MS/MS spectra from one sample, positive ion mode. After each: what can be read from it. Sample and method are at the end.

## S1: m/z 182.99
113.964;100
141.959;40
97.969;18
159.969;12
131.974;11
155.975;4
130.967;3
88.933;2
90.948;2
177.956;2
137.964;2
Likely inorganic or metal-containing ion. (p = 0.80). Observed at 12.0 min.

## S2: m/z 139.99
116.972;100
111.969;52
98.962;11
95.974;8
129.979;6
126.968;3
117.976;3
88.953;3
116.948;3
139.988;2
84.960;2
Likely inorganic or metal-containing ion. (p = 0.80). Observed at 11.9 min.

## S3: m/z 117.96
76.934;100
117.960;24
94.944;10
Likely inorganic or metal-containing ion. This scan alone may not settle the call. (p = 0.78). Observed at 11.9 min.

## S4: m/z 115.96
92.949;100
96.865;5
Likely inorganic or metal-containing ion. This scan alone may not settle the call. (p = 0.78). Observed at 11.9 min.

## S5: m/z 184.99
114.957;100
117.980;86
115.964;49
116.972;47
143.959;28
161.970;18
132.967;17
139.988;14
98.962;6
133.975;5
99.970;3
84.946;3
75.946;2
Likely inorganic or metal-containing ion. (p = 0.80). Observed at 11.9 min.

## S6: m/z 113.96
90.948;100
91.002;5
Likely inorganic or metal-containing ion. This scan alone may not settle the call. (p = 0.76). Observed at 12.0 min.

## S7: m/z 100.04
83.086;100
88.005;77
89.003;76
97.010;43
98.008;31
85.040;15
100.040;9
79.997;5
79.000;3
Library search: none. No confident formula. Observed at 11.8 min.

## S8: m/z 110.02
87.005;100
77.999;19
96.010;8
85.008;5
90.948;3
Reads as magnesium adduct ion (MgC2H4N3O+). This scan alone may not settle the call. (p = 0.90). Observed at 12.0 min.

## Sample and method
Instrument: Q Exactive
Sample metadata: method: Q Exactive; material: mixture of 137 standard compounds; dose: 100 pM; run type: standard
Study: 137 Standarts QE No Background
Tags: Calibration Curve, 137 Standards
